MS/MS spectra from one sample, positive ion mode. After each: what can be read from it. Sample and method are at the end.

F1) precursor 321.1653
intense	67.0538 [C5H7+] / 79.0544 [C6H7+] / 81.0697 [C6H9+] / 91.0544 [C7H7+] / 95.0605
moderate	55.0543 [C4H7+] / 57.0698 [C4H9+] / 82.0733 / 83.0601 / 85.0641 [C5H9O+] / 93.0699 [C7H9+] / 95.0857 [C7H11+] / 105.0703 [C8H9+] / 112.0867 / 117.0700 [C9H9+] / 119.0494 [C8H7O+] / 131.0861 [C10H11+] / 143.0858 [C11H11+]
Annotation: Best ion formula, uncertain: C16H26NaO5+. tR 8.5 min.

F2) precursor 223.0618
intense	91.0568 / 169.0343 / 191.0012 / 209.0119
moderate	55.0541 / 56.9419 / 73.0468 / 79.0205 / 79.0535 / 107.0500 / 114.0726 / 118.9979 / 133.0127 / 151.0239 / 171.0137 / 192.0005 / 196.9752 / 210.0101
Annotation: By mass alone: 107.0500 C7H7O+, 79.0535 C6H7+, 55.0541 C4H7+. tR 8.2 min.

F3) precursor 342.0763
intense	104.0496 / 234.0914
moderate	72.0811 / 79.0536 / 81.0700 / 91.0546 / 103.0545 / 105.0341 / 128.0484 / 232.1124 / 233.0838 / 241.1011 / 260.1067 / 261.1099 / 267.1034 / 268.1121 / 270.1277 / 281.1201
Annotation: By mass alone: 104.0496 C7H6N+, 103.0545 C8H7+, 91.0546 C7H7+, 81.0700 C6H9+, 79.0536 C6H7+, 72.0811 C4H10N+. Ranked ion formulas (unconfirmed): C18H16NO4S+ (70% of fragment height). tR 6.9 min.

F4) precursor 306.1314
intense	131.0493 [C9H7O+]
moderate	55.0541 [C4H7+] / 59.0490 [C3H7O+] / 67.0538 [C5H7+] / 69.0332 [C4H5O+] / 69.0697 [C5H9+] / 79.0543 [C6H7+] / 81.0698 [C6H9+] / 84.0802 [C5H10N+] / 86.0958 [C5H12N+] / 88.0396 [C3H6NO2+] / 91.0540 [C7H7+] / 95.0855 [C7H11+] / 105.0698 [C8H9+] / 107.0490 [C7H7O+] / 121.0643 [C8H9O+] / 132.0527 / 159.0444 [C10H7O2+]
Annotation: Best ion formula, uncertain: C16H20NO5+. tR 7.2 min.

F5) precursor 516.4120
intense	127.0867 [C6H11N2O+] / 144.1131 [C6H14N3O+]
moderate	84.0805 [C5H10N+]
faint	72.0805 / 98.0599 [C5H8NO+] / 101.1073 [C5H13N2+] / 128.0899 / 145.1166 / 499.3906 [C31H51N2O3+ (loss of NH3)] / 516.4161 [C31H54N3O3+ precursor]
Annotation: Best ion formula, uncertain: C31H54N3O3+. tR 7.4 min.

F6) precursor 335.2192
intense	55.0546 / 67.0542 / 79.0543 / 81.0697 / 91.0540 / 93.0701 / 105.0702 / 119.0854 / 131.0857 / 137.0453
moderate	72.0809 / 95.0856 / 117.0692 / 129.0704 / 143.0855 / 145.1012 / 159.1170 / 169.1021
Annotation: By mass alone: 131.0857 C10H11+, 129.0704 C10H9+, 119.0854 C9H11+, 117.0692 C9H9+, 105.0702 C8H9+, 95.0856 C7H11+, 93.0701 C7H9+, 91.0540 C7H7+, 81.0697 C6H9+, 79.0543 C6H7+, 72.0809 C4H10N+, 67.0542 C5H7+, 55.0546 C4H7+. tR 7.6 min.

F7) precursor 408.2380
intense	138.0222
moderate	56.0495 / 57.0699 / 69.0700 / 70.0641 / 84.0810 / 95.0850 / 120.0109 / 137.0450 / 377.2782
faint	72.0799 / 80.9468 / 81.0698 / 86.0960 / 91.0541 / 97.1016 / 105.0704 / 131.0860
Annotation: Ranked ion formulas (unconfirmed): C19H38NO6S+ (83% of fragment height). Top candidate: [M+H]+ of C19H37NO6S. Assuming C19H38NO6S+: assigned ions: 138.0222 C3H8NO3S+, 137.0450 C4H9O5+, 131.0860 C10H11+, 120.0109 C3H6NO2S+, 105.0704 C8H9+, 97.1016 C7H13+, 95.0850 C7H11+, 91.0541 C7H7+, 86.0960 C5H12N+, 84.0810 C5H10N+, 81.0698 C6H9+, 72.0799 C4H10N+, 69.0700 C5H9+, 57.0699 C4H9+, 56.0495 C3H6N+. tR 7.7 min.

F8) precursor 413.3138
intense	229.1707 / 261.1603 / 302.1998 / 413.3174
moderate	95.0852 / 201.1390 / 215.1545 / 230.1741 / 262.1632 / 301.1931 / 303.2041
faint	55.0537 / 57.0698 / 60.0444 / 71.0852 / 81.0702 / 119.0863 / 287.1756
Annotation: By mass alone: 119.0863 C9H11+, 95.0852 C7H11+, 81.0702 C6H9+, 71.0852 C5H11+, 60.0444 C2H6NO+, 57.0698 C4H9+, 55.0537 C4H7+. Ranked ion formulas (unconfirmed): C26H41N2O2+ (82% of fragment height). tR 8.7 min.

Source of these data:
Organism: Scopalina hapalia
Method: UHPLC-HRMS/MS positive mode
Extract: dichloromethane-methanol (1:1) crude extract
Material: marine sponge
Title: Scopalina crude extracts
